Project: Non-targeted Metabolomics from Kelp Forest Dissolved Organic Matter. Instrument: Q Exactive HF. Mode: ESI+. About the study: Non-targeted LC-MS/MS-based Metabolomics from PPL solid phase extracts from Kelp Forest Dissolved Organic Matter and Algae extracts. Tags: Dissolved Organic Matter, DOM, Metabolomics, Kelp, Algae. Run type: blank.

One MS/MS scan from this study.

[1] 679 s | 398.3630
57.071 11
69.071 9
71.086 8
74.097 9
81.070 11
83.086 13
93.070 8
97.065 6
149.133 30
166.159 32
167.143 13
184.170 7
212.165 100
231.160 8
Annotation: Likely formula C24H47NO3 ([M+H]+, ion C24H48NO3+). Likely class: Fatty Acyls.
Peaks:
  57.071 C4H9+
  69.071 C5H9+
  71.086 C5H11+
  74.097 C4H12N+
  81.070 C6H9+
  83.086 C6H11+
  93.070 C7H9+
  97.065 C6H9O+
  149.133 C11H17+
  166.159 C11H20N+
  167.143 C11H19O+
  184.170 C11H22NO+
  212.165 C12H22NO2+ loss of C12H26O
Structure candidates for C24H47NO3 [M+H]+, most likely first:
  12-(dodecylamino)-12-oxododecanoic acid, CCCCCCCCCCCCNC(=O)CCCCCCCCCCC(=O)O: 6%
  CCCCCCCCCCCCOC(=O)CCCCCCCCCCC(N)=O (in silico): 5%
  something else: 89%
